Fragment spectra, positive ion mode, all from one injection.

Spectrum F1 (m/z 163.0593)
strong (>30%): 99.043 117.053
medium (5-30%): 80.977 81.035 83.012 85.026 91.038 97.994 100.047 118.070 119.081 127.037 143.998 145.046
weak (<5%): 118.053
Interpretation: Ion formula C6H11O5+; adduct and structure open. A better scan would help confirm this. RT 419 s.
Peak formulas, by exact mass: 83.012 C4H3O2+ (loss of C2H8O3); 91.038 C3H7O3+ (loss of C3H4O2); 99.043 C5H7O2+ (loss of CH2O2 + H2O); 117.053 C5H9O3+ (loss of CH2O2)

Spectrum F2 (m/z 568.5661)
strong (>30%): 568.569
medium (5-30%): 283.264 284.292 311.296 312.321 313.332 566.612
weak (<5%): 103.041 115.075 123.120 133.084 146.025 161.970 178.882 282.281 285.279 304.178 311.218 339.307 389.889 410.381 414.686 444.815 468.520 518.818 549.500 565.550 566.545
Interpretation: Tentative composition C36H74NO3+. RT 593 s.

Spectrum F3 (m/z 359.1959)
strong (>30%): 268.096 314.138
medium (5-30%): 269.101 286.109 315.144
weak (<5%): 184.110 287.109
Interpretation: Ion formula C20H27N2O4+; adduct and structure open. Some main peaks are unassigned, so the spectrum may be mixed. RT 346 s.

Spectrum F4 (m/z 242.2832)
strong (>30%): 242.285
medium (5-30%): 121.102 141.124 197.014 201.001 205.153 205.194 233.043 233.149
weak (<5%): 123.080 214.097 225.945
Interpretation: Tentative composition C16H36N+. RT 496 s.

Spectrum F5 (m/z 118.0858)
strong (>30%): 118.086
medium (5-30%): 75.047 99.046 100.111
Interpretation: Tentative composition C5H12NO2+. RT 381 s.

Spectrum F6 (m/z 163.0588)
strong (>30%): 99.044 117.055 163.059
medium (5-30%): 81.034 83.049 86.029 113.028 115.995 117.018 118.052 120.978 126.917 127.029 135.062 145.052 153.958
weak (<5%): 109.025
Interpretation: Tentative composition C6H11O5+. RT 388 s.
Peak formulas, by exact mass: 81.034 C5H5O+ (loss of CH6O4); 83.049 C5H7O+ (loss of CH4O4); 99.044 C5H7O2+ (loss of CH2O2 + H2O); 117.018 C4H5O4+ (loss of C2H6O); 117.055 C5H9O3+ (loss of CH2O2); 163.059 precursor

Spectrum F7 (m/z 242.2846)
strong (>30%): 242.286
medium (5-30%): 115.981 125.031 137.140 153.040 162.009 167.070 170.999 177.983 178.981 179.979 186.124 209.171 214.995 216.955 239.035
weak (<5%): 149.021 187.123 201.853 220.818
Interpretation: Tentative composition C16H36N+. A better scan would help confirm this. RT 406 s.

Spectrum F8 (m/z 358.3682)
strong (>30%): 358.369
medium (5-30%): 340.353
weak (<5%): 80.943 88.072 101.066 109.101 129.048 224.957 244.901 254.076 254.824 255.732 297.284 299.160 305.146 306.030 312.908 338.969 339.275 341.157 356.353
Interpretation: Tentative composition C22H48NO2+. RT 522 s.

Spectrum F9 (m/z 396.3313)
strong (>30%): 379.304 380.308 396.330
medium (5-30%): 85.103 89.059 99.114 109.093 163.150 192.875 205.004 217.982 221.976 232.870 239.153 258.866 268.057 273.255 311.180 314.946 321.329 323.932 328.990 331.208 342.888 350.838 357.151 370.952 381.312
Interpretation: Precursor loses NH3 to 379.304. Low-mass fragments fit 89.059 C4H9O2+. RT 416 s.

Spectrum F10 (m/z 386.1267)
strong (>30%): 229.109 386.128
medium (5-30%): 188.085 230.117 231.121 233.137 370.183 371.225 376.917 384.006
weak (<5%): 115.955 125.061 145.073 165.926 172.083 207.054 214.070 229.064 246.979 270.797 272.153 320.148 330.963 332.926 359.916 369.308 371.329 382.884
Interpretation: Not annotated. RT 325 s.

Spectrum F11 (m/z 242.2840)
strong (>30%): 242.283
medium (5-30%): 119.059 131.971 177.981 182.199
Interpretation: Tentative composition C16H36N+. RT 598 s.

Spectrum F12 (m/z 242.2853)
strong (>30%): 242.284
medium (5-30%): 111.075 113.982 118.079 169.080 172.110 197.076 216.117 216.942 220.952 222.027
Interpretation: Tentative composition C16H36N+. A better scan would help confirm this. RT 532 s.

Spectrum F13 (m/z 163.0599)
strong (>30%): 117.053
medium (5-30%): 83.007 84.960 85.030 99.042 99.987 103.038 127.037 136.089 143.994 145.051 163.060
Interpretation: Ion formula C6H11O5+; adduct and structure open. A better scan would help confirm this. RT 516 s.
Peak formulas, by exact mass: 99.042 C5H7O2+ (loss of CH2O2 + H2O); 103.038 C4H7O3+ (loss of C2H4O2); 117.053 C5H9O3+ (loss of CH2O2); 163.060 precursor

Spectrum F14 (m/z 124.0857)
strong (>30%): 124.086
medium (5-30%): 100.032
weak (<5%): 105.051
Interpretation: Tentative composition C6H10N3+. A better scan would help confirm this. RT 595 s.

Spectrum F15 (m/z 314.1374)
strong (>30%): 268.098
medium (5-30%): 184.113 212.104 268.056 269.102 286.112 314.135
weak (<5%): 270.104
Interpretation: [M+H]+ of C18H19NO4, probably Coumarin 314, CCOC(=O)c1cc2cc3c4c(c2oc1=O)CCCN4CCC3. Likely class: Coumarins and derivatives. A better scan would help confirm this. RT 340 s.
Chance of each structure for C18H19NO4 [M+H]+: Coumarin 314, CCOC(=O)c1cc2cc3c4c(c2oc1=O)CCCN4CCC3: 83%; something else: 17%
Peak formulas, by exact mass: 184.113 C13H14N+; 268.098 C16H14NO3+ (loss of C2H6O); 314.135 precursor

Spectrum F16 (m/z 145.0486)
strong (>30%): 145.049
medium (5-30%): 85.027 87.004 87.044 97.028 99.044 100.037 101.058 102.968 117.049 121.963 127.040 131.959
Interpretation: Tentative composition C6H9O4+. RT 518 s.

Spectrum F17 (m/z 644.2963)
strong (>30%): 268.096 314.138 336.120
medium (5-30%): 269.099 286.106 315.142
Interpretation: Tentatively Coumarin 314, CCOC(=O)c1cc2cc3c4c(c2oc1=O)CCCN4CCC3 (C18H19NO4, [2M+NH4]+). This ion alone may not settle the call. RT 345 s.
Peak formulas, by exact mass: 268.096 C16H14NO3+; 286.106 C16H16NO4+; 314.138 C18H20NO4+

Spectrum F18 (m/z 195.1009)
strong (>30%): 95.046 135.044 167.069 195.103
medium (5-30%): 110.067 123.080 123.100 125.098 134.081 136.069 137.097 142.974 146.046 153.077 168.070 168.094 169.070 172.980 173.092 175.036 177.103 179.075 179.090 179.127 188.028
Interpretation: Tentative composition C11H15O3+. RT 358 s.

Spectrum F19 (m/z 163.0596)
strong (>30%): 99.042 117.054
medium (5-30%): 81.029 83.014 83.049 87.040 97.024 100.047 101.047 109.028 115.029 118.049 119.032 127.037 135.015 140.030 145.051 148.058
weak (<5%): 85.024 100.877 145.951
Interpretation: Ion formula C6H11O5+; adduct and structure open. A better scan would help confirm this. RT 323 s.
Peak formulas, by exact mass: 83.049 C5H7O+ (loss of CH4O4); 109.028 C6H5O2+ (loss of 3 H2O); 117.054 C5H9O3+ (loss of CH2O2)

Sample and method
Organism: Homo sapiens
Acquired on: maXis
Sample: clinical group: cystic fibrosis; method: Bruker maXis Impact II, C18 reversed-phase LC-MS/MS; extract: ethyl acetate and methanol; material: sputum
Title: Longitudinal CF Sputum Samples
